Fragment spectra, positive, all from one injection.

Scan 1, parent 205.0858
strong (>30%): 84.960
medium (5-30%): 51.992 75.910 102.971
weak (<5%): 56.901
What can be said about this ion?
Tentative composition C12H13O3+. Some main peaks are unassigned, so the spectrum may be mixed. Observed at 0.5 min.

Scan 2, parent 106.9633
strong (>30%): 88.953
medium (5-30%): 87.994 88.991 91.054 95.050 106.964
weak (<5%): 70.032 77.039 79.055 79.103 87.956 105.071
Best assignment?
Mass differences fit H2O to 88.953. Observed at 0.5 min.

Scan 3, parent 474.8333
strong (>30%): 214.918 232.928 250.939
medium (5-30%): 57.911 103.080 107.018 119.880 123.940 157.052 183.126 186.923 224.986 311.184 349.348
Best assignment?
Likely inorganic or metal-containing ion. Confidence 0.80. Observed at 0.5 min.

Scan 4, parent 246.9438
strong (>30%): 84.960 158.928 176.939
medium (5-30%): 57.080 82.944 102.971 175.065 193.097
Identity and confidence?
Likely inorganic or metal-containing ion. Confidence 0.80. Observed at 0.6 min.

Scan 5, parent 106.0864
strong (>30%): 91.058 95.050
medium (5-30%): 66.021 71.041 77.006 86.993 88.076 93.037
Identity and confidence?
Tentative composition C4H12NO2+. Some main peaks are unassigned, so the spectrum may be mixed. Observed at 0.6 min.

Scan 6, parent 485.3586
strong (>30%): 102.092 [C5H12NO+] 184.170 [C11H22NO+] 485.363 [precursor]
medium (5-30%): 137.848 202.109 [C9H16NO4+] 278.138 302.198 359.719 382.832
weak (<5%): 113.945 266.798 329.140 350.396
What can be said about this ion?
[M+H]+ of C26H48N2O6; a weak lead is CC1(C)CC(OC(=O)CCC(=O)OC2CC(C)(C)N(CCO)C(C)(C)C2)CC(C)(C)N1CCO or something close to it. Confidence 0.52. Observed at 4.7 min.
Structure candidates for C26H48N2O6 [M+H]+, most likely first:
- CC1(C)CC(OC(=O)CCC(=O)OC2CC(C)(C)N(CCO)C(C)(C)C2)CC(C)(C)N1CCO: 0.29
- CCON1C(C)(C)CC(OC(=O)CCC(=O)OC2CC(C)(C)N(OCC)C(C)(C)C2)CC1(C)C: 0.05
- not listed: 0.66

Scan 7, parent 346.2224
strong (>30%): 102.092 [C5H12NO+]
medium (5-30%): 123.118 [C9H15+]
weak (<5%): 78.904 83.919 92.036 113.009 113.979 177.936 178.975 208.015
Identity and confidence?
Tentative composition C17H32NO6+. Confidence 0.88. Observed at 5.2 min.

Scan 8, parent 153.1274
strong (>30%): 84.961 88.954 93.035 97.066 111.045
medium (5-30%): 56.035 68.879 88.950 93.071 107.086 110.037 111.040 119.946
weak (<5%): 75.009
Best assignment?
Tentative composition C10H17O+. Some main peaks are unassigned, so the spectrum may be mixed. Observed at 7.0 min.

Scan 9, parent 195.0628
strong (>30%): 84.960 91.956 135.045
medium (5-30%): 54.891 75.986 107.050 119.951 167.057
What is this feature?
Small ions: 167.057 C6H7N4O2+. Observed at 7.4 min.

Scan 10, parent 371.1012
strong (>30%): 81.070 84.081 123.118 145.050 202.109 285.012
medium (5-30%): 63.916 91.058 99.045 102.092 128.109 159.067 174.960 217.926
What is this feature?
Small ions: 159.067 C8H7N4+, 84.081 C5H10N+, 81.070 C6H9+. Commonly read as 84.081 (lysine or pipecolate immonium), though other structures fit. Observed at 7.7 min.

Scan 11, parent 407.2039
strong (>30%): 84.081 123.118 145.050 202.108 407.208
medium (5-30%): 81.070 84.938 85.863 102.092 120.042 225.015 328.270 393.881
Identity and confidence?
Small ions: 145.050 C6H9O4+, 102.092 C5H12NO+, 81.070 C6H9+. Observed at 7.9 min.

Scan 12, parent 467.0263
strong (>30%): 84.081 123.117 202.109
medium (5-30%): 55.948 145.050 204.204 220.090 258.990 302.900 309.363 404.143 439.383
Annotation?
Small ions: 145.050 C6H9O4+, 123.117 C9H15+, 84.081 C5H10N+. Commonly read as 84.081 (lysine or pipecolate immonium), though other structures fit. Observed at 8.0 min.

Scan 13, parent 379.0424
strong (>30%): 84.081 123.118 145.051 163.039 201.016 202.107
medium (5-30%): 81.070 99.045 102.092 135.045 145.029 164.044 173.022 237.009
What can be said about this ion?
Small ions: 84.081 C5H10N+, 81.070 C6H9+. Commonly read as 84.081 (lysine or pipecolate immonium), though other structures fit. Tentative formulas, best first: C10H18N2NaO8P2+ (59% of fragment height). Observed at 8.0 min.

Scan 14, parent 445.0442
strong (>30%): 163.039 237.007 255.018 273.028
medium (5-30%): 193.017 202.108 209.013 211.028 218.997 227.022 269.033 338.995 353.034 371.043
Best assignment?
Mass differences fit C2H2O3 to 371.043. Observed at 8.0 min.

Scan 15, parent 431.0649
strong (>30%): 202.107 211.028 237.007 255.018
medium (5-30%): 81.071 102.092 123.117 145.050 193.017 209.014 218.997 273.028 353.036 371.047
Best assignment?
Small ions: 145.050 C6H9O4+, 123.117 C9H15+. Observed at 8.1 min.

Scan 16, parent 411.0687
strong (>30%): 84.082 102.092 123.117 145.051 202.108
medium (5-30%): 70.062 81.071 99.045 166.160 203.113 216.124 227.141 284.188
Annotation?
Small ions: 166.160 C11H20N+, 145.051 C7H5N4+, 123.117 C9H15+. Observed at 8.1 min.

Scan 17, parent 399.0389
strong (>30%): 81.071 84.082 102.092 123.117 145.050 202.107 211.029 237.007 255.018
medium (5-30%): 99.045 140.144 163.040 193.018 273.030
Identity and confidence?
Small ions: 145.050 C6H9O4+, 123.117 C9H15+. Observed at 8.1 min.

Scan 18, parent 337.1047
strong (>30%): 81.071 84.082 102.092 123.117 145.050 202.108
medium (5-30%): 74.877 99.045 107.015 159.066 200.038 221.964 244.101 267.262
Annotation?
Small ions: 145.050 C6H9O4+, 123.117 C9H15+, 99.045 C5H7O2+. Observed at 8.2 min.

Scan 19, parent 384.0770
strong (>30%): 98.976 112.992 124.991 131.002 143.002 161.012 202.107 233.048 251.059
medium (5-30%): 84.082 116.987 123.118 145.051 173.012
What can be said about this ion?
Unknown. Observed at 8.2 min.

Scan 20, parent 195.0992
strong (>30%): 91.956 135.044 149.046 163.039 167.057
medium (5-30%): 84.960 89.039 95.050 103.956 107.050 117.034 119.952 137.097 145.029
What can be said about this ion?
Small ions: 149.046 C6H5N4O+. Observed at 8.4 min.

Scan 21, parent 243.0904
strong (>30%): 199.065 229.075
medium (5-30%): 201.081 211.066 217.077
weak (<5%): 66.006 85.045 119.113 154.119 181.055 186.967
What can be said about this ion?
Likely metal adduct ion. Confidence 0.89. Observed at 8.5 min.

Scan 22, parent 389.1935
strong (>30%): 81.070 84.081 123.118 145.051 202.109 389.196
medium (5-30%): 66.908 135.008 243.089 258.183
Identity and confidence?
Small ions: 145.051 C7H5N4+, 84.081 C5H10N+, 81.070 C6H9+. Commonly read as 84.081 (lysine or pipecolate immonium), though other structures fit. Tentative formulas, best first: C18H25N6O4+ (73% of fragment height). Observed at 8.6 min.

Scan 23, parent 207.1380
strong (>30%): 84.960 95.050 [C6H7O+ (loss of C7H12O)] 109.066 [C7H9O+ (loss of C6H10O)] 111.081 [C7H11O+ (loss of C6H8O)] 123.081 [C8H11O+ (loss of C5H8O)] 151.075 [C9H11O2+ (loss of C4H8)]
medium (5-30%): 95.086 [C7H11+ (loss of C6H8O2)] 105.071 [C8H9+ (loss of C5H10O2)] 119.086 [C9H11+ (loss of C4H8O2)] 121.102 [C9H13+ (loss of C4H6O2)] 133.102 [C10H13+ (loss of C3H6O2)] 147.118 [C11H15+ (loss of C2H4O2)] 149.097 [C10H13O+ (loss of C3H6O)] 156.094 [C12H12+•]
Which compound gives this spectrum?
C13H19O2+; most likely C13H18O2 as [M+H]+. No structure assigned. Confidence 0.87. Observed at 8.8 min.

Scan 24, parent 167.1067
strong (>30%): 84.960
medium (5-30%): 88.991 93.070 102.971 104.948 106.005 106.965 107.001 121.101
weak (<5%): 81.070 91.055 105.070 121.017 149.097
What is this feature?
Tentative composition C10H15O2+. Some main peaks are unassigned, so the spectrum may be mixed. Observed at 8.8 min.

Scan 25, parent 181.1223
strong (>30%): 84.960 107.086 [C8H11+ (loss of C3H6O2)] 121.101 [C9H13+ (loss of C2H4O2)] 135.117 [C10H15+ (loss of CH2O2)] 163.112 [C11H15O+ (loss of H2O)]
medium (5-30%): 81.070 [C6H9+ (loss of C5H8O2)] 91.054 [C7H7+ (loss of C4H10O2)] 93.070 [C7H9+ (loss of C4H8O2)] 105.070 [C8H9+ (loss of C3H8O2)] 119.086 [C9H11+ (loss of C2H6O2)] 121.065 [C8H9O+ (loss of C3H8O)] 139.076 [C8H11O2+ (loss of C3H6)] 145.101 [C11H13+ (loss of 2 H2O)] 181.122 [precursor]
Identity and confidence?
Likely Dihydroactinidiolide, CC1(C)CCCC2(C)OC(=O)C=C12 (C11H16O2, [M+H]+). Likely class: Benzofurans. Confidence 0.81. Observed at 8.9 min.
Structure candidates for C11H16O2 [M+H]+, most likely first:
- Dihydroactinidiolide, CC1(C)CCCC2(C)OC(=O)C=C12: 0.81
- not listed: 0.19

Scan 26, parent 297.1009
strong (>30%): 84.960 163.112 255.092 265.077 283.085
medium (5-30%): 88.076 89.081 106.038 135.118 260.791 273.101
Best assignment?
Small ions: 163.112 C11H15O+, 88.076 C4H10NO+. Observed at 8.9 min.

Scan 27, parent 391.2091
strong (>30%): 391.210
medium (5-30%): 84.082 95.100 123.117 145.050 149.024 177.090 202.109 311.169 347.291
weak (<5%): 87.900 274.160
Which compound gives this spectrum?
Small ions: 145.050 C6H9O4+, 123.117 C9H15+. Observed at 9.0 min.

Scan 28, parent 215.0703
strong (>30%): 105.034 [C7H5O+ (loss of C6H6O2)] 131.086 [C10H11+ (loss of C3O3)] 141.070 [C11H9+ (loss of C2H2O3)] 159.081 [C11H11O+ (loss of C2O2)] 169.065 [C12H9O+ (loss of CH2O2)] 173.060 [C11H9O2+ (loss of C2H2O)]
medium (5-30%): 105.071 117.070 [C9H9+ (loss of C4H2O3)] 144.057 145.065 [C10H9O+ (loss of C3H2O2)] 158.073 187.075 [C12H11O2+ (loss of CO)] 197.060 [C13H9O2+ (loss of H2O)] 215.070 [precursor]
Identity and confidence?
C13H11O3+; most likely C13H10O3 as [M+H]+. No structure assigned. Confidence 0.74. Observed at 9.1 min.
Structure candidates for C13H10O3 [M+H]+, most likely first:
- 2-acetyl-3-methylnaphthalene-1,4-dione, CC(=O)C1=C(C)C(=O)c2ccccc2C1=O: 0.34
- 2-(2-oxopropyl)naphthalene-1,4-dione, CC(=O)CC1=CC(=O)c2ccccc2C1=O: 0.13
- not listed: 0.53

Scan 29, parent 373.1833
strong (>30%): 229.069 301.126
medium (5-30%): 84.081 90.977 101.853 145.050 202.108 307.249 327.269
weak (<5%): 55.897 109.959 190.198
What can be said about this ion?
Tentative formulas, best first: C22H29O3S+ (42% of fragment height). Observed at 9.1 min.

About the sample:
MS platform: Thermo Fusion
Material: metabolite standards
Run type: standard
Dataset: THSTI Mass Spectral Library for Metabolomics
